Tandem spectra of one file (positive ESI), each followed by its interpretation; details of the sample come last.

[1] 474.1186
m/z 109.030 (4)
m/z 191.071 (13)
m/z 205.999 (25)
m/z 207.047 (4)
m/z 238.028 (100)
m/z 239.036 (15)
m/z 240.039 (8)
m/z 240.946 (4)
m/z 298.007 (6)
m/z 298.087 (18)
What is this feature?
Mass differences fit C6H8O6 to 298.087. Candidate ion formulas, none certain: C23H24NO8S+ 0.08. RT = 127 s

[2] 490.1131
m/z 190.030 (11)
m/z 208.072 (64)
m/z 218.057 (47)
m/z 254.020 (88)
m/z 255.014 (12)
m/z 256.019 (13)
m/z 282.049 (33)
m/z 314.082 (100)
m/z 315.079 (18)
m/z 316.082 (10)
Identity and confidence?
Mass differences fit C6H8O6 to 314.082. Candidate ion formulas, none certain: C18H24N3O11S+ 0.10. RT = 149 s

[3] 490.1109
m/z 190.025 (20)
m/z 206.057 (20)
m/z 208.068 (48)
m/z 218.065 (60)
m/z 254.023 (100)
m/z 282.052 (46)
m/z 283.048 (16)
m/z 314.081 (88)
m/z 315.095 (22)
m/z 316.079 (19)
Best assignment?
Mass differences fit C6H8O6 to 314.081. Candidate ion formulas, none certain: C18H24N3O11S+ 0.10. RT = 151 s

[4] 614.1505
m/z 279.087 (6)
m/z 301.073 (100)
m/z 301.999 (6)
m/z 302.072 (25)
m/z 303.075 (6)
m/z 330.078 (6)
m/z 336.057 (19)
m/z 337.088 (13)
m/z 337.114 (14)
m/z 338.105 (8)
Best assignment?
Candidate ion formulas, none certain: C29H28NO14+ 0.28. RT = 154 s

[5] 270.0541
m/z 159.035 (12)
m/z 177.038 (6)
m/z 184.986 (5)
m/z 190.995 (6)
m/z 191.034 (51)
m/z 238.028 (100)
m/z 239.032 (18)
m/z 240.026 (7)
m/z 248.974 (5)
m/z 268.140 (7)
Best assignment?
Mass differences fit CH4O to 238.028. Candidate ion formulas, none certain: C10H12N3O4S+ 0.60. If right, neutral C10H11N3O4S, [M+H]+. RT = 157 s

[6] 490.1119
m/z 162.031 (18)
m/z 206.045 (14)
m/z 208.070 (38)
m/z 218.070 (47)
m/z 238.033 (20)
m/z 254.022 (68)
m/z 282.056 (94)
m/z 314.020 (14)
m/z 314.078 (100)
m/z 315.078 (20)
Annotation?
Mass differences fit C6H8O6 to 314.078. Candidate ion formulas, none certain: C26H20NO9+ 0.31. RT = 161 s

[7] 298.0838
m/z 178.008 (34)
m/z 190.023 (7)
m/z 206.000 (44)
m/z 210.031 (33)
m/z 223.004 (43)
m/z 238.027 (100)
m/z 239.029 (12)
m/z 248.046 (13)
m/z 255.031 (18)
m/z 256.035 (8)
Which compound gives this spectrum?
Reads as metal adduct ion. Estimated probability 0.59. RT = 168 s

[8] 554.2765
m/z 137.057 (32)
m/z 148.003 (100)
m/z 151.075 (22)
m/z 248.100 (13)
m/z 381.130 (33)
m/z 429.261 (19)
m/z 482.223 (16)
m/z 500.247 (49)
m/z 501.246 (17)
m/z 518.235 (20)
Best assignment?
Likely formula C26H45NO8S ([M+Na]+, ion C26H45NNaO8S+). This scan alone may not settle the call. Estimated probability 0.87. RT = 213 s.
Peak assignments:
137.057 C6H10NaO2+
151.075 C9H11O2+
381.130 C17H26NaO6S+

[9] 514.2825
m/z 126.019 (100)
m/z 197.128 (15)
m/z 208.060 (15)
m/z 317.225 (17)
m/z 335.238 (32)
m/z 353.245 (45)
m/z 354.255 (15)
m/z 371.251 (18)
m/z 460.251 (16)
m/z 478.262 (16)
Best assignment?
Likely formula C26H43NO7S ([M+H]+, ion C26H44NO7S+). Class: Steroids and steroid derivatives. Estimated probability 0.74. RT = 219 s.
Ranked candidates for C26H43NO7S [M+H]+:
7-oxo-taurodeoxycholate, CC(CCC(=O)NCCS(=O)(=O)O)C1CCC2C3C(=O)CC4CC(O)CCC4(C)C3CC(O)C12C: 11%
CC(CCC(=O)NCCS(=O)(=O)O)C1CCC2C3C(=O)C(O)C4CC(O)CCC4(C)C3CCC12C (in silico): 6%
other: 83%
Peak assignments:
126.019 C5H4NO3+
208.060 C10H10NO4+
460.251 C26H38NO4S+ (3 H2O lost)
478.262 C26H40NO5S+ (2 H2O lost)

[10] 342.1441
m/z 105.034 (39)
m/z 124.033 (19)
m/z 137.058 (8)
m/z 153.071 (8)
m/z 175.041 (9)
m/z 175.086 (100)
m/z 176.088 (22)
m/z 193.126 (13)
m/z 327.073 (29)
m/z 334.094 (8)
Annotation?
Ion formula probably C18H20N3O4+. Estimated probability 0.54. RT = 222 s.
Peak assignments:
105.034 C7H5O+
175.086 C10H11N2O+

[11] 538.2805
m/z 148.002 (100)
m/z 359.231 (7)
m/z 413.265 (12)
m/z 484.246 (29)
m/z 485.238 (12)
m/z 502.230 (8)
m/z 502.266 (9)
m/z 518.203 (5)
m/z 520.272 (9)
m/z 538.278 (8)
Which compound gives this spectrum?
Likely Taurocholic acid, CC(CCC(=O)NCCS(=O)(=O)O)C1CCC2C3C(O)CC4CC(O)CCC4(C)C3CC(O)C12C or a close isomer (C26H45NO7S, [M+Na]+). Class: Steroids and steroid derivatives. Estimated probability 0.78. RT = 228 s.
Ranked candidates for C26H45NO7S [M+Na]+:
taurohyocholic acid, CC(CCC(=O)NCCS(=O)(=O)O)C1CCC2C3C(O)C(O)C4CC(O)CCC4(C)C3CCC12C: 10%
Taurocholic acid, CC(CCC(=O)NCCS(=O)(=O)O)C1CCC2C3C(O)CC4CC(O)CCC4(C)C3CC(O)C12C: 8%
CC(CCC(=O)NCCS(=O)(=O)O)C1CCC2C3CC(O)C4CC(O)CCC4(C)C3CC(O)C12C: 5%
CC(CCC(=O)NCCS(=O)(=O)O)C1CCC2C3(O)CCC4CC(O)CCC4(C)C3CC(O)C12C: 5%
CC(CCC(=O)NCCS(=O)(=O)O)C1CCC2C3C(O)CC4CC(O)CCC4(C)C3(O)CCC12C: 4%
other: 68%
Peak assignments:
520.272 C26H43NNaO6S+ (H2O lost)
538.278 precursor

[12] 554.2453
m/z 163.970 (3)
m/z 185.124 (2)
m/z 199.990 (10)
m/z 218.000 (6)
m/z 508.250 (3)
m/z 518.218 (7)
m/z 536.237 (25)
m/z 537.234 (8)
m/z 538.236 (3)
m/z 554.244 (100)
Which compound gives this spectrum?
Mass differences fit H2O to 536.237, 2 H2O to 518.218. RT = 258 s

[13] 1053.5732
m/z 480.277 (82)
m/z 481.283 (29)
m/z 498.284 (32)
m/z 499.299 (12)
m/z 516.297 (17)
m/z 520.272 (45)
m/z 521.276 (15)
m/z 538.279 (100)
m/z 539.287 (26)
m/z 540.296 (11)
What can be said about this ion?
Ion formula probably C52H90N2NaO14S2+. Much of the strong signal is not assigned to this ion. RT = 261 s

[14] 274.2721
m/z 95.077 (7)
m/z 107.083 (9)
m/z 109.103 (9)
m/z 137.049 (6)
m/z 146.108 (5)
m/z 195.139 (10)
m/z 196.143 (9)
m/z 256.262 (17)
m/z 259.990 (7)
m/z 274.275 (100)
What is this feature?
Ion formula probably C16H36NO2+. This scan alone may not settle the call. RT = 288 s

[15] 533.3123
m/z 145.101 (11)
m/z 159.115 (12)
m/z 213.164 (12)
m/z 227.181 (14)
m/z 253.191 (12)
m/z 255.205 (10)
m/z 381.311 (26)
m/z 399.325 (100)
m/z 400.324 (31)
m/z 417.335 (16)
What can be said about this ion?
Tentatively CC(CCCC(CO)CO)C1CCC2C3C(O)CC4CC(OS(=O)(=O)O)CCC4(C)C3CC(O)C12C or a related isomer (C27H48O8S, [M+H]+). Class: Steroids and steroid derivatives. Estimated probability 0.52. RT = 290 s.
Ranked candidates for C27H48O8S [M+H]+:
5b-Cyprinol sulfate, CC(CCCC(CO)COS(=O)(=O)O)C1CCC2C3C(O)CC4CC(O)CCC4(C)C3CC(O)C12C: 25%
CC(CCCC(CO)CO)C1CCC2C3C(O)CC4CC(OS(=O)(=O)O)CCC4(C)C3CC(O)C12C: 9%
CC(CO)C(CCC(C)C1CCC2C3C(O)CC4CC(O)CCC4(C)C3CC(O)C12C)OS(=O)(=O)O (in silico): 3%
other: 63%
Peak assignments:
145.101 C11H13+
159.115 C12H15+
253.191 C19H25+
399.325 C24H47O2S+
417.335 C24H49O3S+

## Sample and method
Source given for the study: animalia
Acquired on: maXis
Preparation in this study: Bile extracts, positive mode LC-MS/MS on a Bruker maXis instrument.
Material: bile
Method: positive mode LC-MS/MS, maXis
Dataset: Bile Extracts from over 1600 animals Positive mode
